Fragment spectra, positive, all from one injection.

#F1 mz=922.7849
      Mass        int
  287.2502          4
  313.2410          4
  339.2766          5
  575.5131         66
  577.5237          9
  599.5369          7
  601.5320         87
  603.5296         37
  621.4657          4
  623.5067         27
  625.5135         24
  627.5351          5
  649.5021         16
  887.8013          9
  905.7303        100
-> Composition C59H104NO6+; not identified further. Observed at 27.1 min.

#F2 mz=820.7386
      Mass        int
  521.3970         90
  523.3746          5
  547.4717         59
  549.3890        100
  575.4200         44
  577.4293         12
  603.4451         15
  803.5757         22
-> Composition C51H98NO6+; not identified further. This scan alone may not settle the call. Some main peaks are unassigned, so the spectrum may be mixed. Observed at 26.9 min.

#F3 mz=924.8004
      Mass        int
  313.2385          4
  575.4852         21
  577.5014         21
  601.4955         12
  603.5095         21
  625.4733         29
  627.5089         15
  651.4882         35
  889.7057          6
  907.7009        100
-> Ion formula probably C59H106NO6+. This scan alone may not settle the call. Some main peaks are unassigned, so the spectrum may be mixed. Observed at 27.3 min.

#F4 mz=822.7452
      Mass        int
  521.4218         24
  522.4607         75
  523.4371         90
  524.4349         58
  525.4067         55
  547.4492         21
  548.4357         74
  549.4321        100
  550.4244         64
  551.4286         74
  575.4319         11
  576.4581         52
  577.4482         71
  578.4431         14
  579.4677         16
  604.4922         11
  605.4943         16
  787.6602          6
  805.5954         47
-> Ion formula probably C51H98NO6+. What was isolated is the M+2 isotope of that ion. Observed at 27.0 min.

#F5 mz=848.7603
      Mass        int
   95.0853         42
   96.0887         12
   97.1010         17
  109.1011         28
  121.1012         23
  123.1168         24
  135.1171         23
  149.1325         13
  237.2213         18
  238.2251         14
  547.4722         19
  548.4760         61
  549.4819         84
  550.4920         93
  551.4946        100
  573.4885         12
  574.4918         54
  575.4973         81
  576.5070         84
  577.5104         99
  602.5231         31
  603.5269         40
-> Ion formula probably C53H100NO6+. What was isolated is the M+2 isotope of that ion. Observed at 27.0 min.

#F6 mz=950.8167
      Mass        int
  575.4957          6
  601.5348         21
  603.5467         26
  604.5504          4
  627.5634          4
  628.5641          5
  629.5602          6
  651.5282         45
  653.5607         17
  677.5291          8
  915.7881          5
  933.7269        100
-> Ion formula probably C61H108NO6+. This scan alone may not settle the call. Observed at 27.4 min.

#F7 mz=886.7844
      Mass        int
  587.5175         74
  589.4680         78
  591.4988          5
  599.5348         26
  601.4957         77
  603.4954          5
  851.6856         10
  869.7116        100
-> Ion formula probably C56H104NO6+. Some main peaks are unassigned, so the spectrum may be mixed. Observed at 27.3 min.

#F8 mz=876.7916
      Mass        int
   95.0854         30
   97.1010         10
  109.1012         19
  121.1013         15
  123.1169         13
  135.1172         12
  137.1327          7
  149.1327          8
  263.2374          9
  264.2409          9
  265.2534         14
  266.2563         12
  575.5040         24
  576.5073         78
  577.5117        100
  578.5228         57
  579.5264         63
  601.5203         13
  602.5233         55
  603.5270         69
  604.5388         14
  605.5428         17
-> Ion formula probably C55H104NO6+. What was isolated is the M+2 isotope of that ion. Observed at 27.5 min.

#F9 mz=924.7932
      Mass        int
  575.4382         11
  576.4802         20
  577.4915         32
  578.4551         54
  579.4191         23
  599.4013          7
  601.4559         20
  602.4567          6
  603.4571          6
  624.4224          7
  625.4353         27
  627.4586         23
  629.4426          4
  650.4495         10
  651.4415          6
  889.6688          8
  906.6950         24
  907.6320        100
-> Composition C59H104NO6+; not identified further. What was isolated is the M+2 isotope of that ion. Observed at 27.2 min.

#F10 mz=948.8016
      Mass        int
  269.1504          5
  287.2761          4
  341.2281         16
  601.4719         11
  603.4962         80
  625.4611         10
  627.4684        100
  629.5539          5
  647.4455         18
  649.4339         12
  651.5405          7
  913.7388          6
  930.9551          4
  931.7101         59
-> Ion formula probably C61H106NO6+. Some main peaks are unassigned, so the spectrum may be mixed. Observed at 27.4 min.

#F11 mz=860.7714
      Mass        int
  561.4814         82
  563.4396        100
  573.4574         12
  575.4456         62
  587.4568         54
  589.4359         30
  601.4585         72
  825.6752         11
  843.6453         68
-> Ion formula probably C54H102NO6+. Some main peaks are unassigned, so the spectrum may be mixed. Observed at 27.2 min.

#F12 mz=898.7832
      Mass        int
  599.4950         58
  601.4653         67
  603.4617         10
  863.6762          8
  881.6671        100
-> Composition C57H104NO6+; not identified further. This scan alone may not settle the call. Observed at 27.1 min.

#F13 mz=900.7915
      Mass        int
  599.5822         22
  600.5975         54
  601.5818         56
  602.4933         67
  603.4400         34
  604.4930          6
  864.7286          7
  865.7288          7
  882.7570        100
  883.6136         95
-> Ion formula probably C57H104NO6+. What was isolated is the M+2 isotope of that ion. Observed at 27.1 min.

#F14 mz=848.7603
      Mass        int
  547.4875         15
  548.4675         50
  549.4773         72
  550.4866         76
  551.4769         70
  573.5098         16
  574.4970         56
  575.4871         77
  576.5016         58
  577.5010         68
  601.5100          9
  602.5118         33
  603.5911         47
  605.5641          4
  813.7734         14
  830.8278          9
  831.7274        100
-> Ion formula probably C53H100NO6+. What was isolated is the M+2 isotope of that ion. Observed at 27.0 min.

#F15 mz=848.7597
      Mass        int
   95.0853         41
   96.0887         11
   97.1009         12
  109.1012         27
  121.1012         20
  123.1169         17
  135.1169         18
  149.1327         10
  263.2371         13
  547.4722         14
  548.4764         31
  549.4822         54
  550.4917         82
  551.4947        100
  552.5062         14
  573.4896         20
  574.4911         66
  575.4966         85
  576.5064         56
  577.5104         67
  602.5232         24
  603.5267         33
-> Composition C53H100NO6+; not identified further. What was isolated is the M+2 isotope of that ion. Observed at 27.1 min.

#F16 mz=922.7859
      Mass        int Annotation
  311.1908          4
  575.5025         13 C37H67O4+
  577.4484        100 C35H61O6+
  601.4298          5
  623.4650         12
  649.4594         16
  905.6647         28
-> Ion formula probably C59H104NO6+. Observed at 27.2 min.

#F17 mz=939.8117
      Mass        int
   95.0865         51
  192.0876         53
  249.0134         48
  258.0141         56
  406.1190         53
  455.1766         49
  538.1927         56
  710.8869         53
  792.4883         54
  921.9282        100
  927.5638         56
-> Composition C59H107N2O6+; not identified further. Another ion of the same compound would help confirm this. Observed at 27.1 min.

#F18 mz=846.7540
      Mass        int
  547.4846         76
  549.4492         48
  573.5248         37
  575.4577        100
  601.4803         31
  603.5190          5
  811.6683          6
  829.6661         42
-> Ion formula probably C53H100NO6+. This scan alone may not settle the call. Observed at 26.9 min.

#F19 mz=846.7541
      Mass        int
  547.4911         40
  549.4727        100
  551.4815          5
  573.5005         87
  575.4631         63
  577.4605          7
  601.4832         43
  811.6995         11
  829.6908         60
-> Composition C53H100NO6+; not identified further. This scan alone may not settle the call. Observed at 27.1 min.

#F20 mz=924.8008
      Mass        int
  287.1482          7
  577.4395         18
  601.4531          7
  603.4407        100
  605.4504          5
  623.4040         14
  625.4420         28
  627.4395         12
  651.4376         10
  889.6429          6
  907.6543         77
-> Composition C59H106NO6+; not identified further. This scan alone may not settle the call. Some main peaks are unassigned, so the spectrum may be mixed. Observed at 27.5 min.

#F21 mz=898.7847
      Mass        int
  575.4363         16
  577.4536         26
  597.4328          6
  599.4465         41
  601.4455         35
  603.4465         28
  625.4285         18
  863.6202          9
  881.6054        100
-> Ion formula probably C57H104NO6+. Some main peaks are unassigned, so the spectrum may be mixed. Observed at 27.3 min.

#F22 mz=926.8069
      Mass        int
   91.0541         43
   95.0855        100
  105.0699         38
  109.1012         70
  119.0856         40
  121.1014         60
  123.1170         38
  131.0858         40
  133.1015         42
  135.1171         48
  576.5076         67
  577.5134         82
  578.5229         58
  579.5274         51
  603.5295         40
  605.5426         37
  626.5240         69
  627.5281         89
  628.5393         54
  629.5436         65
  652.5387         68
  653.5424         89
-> Ion formula probably C59H106NO6+. Observed at 27.3 min.

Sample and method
Instrument: LTQ Velos ETD
Method: LC-MS/MS lipidomics positive mode
Run type: pooled QC
Title: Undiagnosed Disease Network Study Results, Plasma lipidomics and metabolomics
